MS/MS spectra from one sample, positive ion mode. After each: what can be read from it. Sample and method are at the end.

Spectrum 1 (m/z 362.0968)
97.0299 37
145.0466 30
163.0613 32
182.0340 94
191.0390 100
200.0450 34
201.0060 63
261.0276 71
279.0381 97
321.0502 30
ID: Mass differences fit C6H10O5 to 200.0450, C6H12O6 to 182.0340. No formula scored well. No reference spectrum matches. RT = 0.4 min

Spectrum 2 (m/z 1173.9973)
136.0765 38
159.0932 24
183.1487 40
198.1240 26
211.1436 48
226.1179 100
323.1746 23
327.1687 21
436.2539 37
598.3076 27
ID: Low-mass fragments fit 136.0765 C8H10NO+. No formula scored well. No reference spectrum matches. RT = 5.1 min

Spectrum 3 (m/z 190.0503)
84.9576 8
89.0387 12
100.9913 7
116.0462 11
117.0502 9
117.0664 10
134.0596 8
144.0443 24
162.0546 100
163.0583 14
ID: [M+H]+ of C10H7NO3, probably Kynurenic acid, O=C(O)c1cc(=O)c2ccccc2[nH]1. Class: Quinolines and derivatives. RT = 1.3 min.
Structure candidates for C10H7NO3 [M+H]+, most likely first: 76% Kynurenic acid, O=C(O)c1cc(=O)c2ccccc2[nH]1 | 5% 8-hydroxy-2-quinolinecarboxylic acid, O=C(O)c1ccc2cccc(O)c2n1 | 19% other
Fragment ions: 89.0387 C7H5+ | 134.0596 C8H8NO+ loss of C2O2 | 144.0443 C9H6NO+ loss of CH2O2 | 162.0546 C9H8NO2+ loss of CO

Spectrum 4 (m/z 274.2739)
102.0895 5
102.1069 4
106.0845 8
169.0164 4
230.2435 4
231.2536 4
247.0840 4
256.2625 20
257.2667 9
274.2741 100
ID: Ion formula C16H36NO2+; adduct and structure open. RT = 5.3 min

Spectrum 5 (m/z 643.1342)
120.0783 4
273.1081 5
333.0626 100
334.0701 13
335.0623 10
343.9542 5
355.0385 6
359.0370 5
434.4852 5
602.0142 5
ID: Best ion formula, uncertain: C24H28N8NaO8S2+. This scan alone may not settle the call. RT = 3.9 min.
Fragment ions: 120.0783 C6H11NNa+

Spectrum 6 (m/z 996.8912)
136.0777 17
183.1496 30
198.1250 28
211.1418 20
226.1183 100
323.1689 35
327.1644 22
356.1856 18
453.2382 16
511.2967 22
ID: Best ion formula, uncertain: C64H118NO6+. This scan alone may not settle the call. RT = 5.3 min

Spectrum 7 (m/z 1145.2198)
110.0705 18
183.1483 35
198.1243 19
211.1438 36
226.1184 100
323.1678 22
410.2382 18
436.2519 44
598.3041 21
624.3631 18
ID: Low-mass fragments fit 110.0705 C5H8N3+. No formula scored well. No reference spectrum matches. RT = 5.0 min

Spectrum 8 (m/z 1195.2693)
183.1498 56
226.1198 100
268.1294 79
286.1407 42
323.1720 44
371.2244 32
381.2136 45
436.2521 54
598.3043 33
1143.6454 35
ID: No formula scored well. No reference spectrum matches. RT = 5.2 min

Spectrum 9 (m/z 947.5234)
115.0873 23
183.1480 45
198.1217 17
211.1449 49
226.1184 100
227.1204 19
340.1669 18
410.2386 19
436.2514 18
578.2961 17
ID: Low-mass fragments fit 115.0873 C5H11N2O+. No formula scored well. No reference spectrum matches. RT = 5.1 min

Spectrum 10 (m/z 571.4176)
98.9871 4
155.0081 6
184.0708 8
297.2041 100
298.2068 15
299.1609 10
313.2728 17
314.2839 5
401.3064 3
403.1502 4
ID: Ion formula C30H60NaO8+; adduct and structure open. This scan alone may not settle the call. RT = 6.4 min.
Fragment ions: 297.2041 C15H30NaO4+ | 313.2728 C19H37O3+

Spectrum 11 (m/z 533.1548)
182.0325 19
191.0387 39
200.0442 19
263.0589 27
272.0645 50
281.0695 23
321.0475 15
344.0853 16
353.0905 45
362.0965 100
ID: Mass differences fit C6H12O6 to 353.0905. Ranked ion formulas (unconfirmed): C20H29N4O11S+, score 0.09. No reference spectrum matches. RT = 0.4 min

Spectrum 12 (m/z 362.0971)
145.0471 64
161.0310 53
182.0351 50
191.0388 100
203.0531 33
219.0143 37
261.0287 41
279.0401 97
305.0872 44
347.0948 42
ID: Mass differences fit C6H12O6 to 182.0351. No formula scored well. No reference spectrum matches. RT = 0.9 min

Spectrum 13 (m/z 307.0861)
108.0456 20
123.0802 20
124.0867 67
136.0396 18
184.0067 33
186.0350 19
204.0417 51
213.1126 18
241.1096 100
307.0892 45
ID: Tentatively Cc1cc(C)nc(NS(=O)(=O)c2ccc(NC=O)cc2)n1 (C13H14N4O3S, [M+H]+). Class: Benzene and substituted derivatives. RT = 2.6 min.
Structure candidates for C13H14N4O3S [M+H]+, most likely first: 68% Cc1cc(C)nc(NS(=O)(=O)c2ccc(NC=O)cc2)n1 | 32% other
Fragment ions: 123.0802 C8H11O+ | 124.0867 C6H10N3+ | 136.0396 C7H6NO2+ | 184.0067 C7H6NO3S+ | 186.0350 C8H10O3S+• | 213.1126 C12H13N4+ loss of CH2O3S | 241.1096 C13H13N4O+ loss of H2O2S | 307.0892 precursor

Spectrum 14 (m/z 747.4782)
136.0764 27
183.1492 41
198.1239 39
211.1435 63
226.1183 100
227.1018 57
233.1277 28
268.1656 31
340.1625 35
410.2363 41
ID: Low-mass fragments fit 136.0764 C8H10NO+. No formula scored well. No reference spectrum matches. RT = 4.7 min

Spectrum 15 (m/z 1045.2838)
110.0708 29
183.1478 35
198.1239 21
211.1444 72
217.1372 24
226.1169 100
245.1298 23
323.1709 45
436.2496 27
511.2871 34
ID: Low-mass fragments fit 110.0708 C5H8N3+. No formula scored well. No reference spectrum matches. RT = 5.1 min

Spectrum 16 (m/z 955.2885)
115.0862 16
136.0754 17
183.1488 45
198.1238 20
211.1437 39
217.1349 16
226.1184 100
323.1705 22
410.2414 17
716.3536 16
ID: Low-mass fragments fit 115.0862 C5H11N2O+. No formula scored well. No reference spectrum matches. RT = 5.0 min

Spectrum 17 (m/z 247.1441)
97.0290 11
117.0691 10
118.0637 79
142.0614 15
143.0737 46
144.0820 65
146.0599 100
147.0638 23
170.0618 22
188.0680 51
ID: Best ion formula, uncertain: C14H19N2O2+. This scan alone may not settle the call. RT = 1.3 min

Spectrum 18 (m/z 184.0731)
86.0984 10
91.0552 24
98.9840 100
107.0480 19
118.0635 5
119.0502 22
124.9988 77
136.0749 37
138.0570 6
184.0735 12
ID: Ion formula C5H15NO4P+; adduct and structure open. This scan alone may not settle the call. RT = 0.3 min.
Fragment ions: 98.9840 H4O4P+ loss of C5H11N | 124.9988 C2H6O4P+ loss of C3H9N | 184.0735 precursor

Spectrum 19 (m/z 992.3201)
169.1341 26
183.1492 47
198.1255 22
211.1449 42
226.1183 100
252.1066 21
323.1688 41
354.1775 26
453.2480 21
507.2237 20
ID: Low-mass fragments fit 169.1341 C9H17N2O+. No formula scored well. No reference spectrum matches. RT = 5.2 min

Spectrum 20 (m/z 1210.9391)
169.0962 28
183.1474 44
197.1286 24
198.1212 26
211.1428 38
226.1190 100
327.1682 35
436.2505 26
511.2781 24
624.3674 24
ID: No formula scored well. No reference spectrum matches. RT = 5.0 min

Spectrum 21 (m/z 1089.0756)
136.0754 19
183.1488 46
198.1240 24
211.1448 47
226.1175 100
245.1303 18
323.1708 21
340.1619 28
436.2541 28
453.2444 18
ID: No formula scored well. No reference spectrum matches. RT = 5.0 min

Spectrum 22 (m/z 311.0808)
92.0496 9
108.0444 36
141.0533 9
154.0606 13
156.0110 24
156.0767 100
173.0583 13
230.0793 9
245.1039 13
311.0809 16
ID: [M+H]+ of C12H14N4O4S, probably Sulfadimethoxine, COc1cc(NS(=O)(=O)c2ccc(N)cc2)nc(OC)n1. Class: Benzene and substituted derivatives. RT = 3.9 min.
Structure candidates for C12H14N4O4S [M+H]+, most likely first: 78% Sulfadimethoxine, COc1cc(NS(=O)(=O)c2ccc(N)cc2)nc(OC)n1 | 9% sulphamoprine, COc1cc(OC)nc(NS(=O)(=O)c2ccc(N)cc2)n1 | 5% Sulfadoxine, COc1ncnc(NS(=O)(=O)c2ccc(N)cc2)c1OC | 8% other
Fragment ions: 92.0496 C6H6N+ | 108.0444 C6H6NO+ | 154.0606 C6H8N3O2+ | 156.0110 C6H6NO2S+ | 156.0767 C6H10N3O2+ | 173.0583 C9H7N3O+• | 245.1039 C12H13N4O2+ loss of H2O2S | 311.0809 precursor

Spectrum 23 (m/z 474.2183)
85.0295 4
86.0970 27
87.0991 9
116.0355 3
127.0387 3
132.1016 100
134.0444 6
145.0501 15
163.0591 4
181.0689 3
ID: Best ion formula, uncertain: C18H36NO13+. Another ion of the same compound would help confirm this. RT = 0.4 min.
Fragment ions: 86.0970 C5H12N+ | 132.1016 C6H14NO2+ | 134.0444 C4H8NO4+ | 145.0501 C6H9O4+

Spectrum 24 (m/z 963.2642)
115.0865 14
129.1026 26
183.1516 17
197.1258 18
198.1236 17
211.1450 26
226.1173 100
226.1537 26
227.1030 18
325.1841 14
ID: Low-mass fragments fit 129.1026 C6H13N2O+, 115.0865 C5H11N2O+. No formula scored well. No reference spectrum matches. RT = 5.4 min

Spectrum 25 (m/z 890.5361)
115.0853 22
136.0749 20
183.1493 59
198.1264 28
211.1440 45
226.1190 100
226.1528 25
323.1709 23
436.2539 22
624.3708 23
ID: No formula scored well. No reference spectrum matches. RT = 5.0 min

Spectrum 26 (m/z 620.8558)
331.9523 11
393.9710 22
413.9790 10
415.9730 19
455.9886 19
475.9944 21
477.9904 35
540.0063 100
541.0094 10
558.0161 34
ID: Reads as inorganic or metal-containing ion. RT = 4.2 min

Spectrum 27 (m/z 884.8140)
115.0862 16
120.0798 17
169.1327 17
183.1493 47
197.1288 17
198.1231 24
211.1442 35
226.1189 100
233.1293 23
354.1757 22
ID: Low-mass fragments fit 115.0862 C5H11N2O+. No formula scored well. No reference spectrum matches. RT = 5.0 min

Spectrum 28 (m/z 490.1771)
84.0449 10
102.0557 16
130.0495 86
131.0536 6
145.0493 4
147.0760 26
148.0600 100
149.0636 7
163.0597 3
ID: Reads as magnesium adduct ion (MgC17H30N4O11+). RT = 0.3 min

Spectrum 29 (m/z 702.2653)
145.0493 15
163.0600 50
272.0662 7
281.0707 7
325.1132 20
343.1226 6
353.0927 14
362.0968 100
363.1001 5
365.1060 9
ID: No formula scored well. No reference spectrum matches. RT = 0.4 min

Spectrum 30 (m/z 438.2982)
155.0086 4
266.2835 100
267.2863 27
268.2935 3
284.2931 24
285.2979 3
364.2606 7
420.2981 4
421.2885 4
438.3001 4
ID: Tentatively the lipid LPE O-16:1 (C21H44NO6P, [M+H]+). This scan alone may not settle the call. RT = 6.6 min.
Fragment ions: 266.2835 C18H36N+ | 364.2606 C18H39NO4P+ loss of C3H6O2 | 438.3001 precursor

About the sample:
Organism: Homo sapiens
Instrument: maXis
Sample: material: breast milk; clinical group: healthy; method: positive ESI, C18 RP-UPLC, maXis Impact, 5 uL injection; extract: methanol-water (4:1)
MassIVE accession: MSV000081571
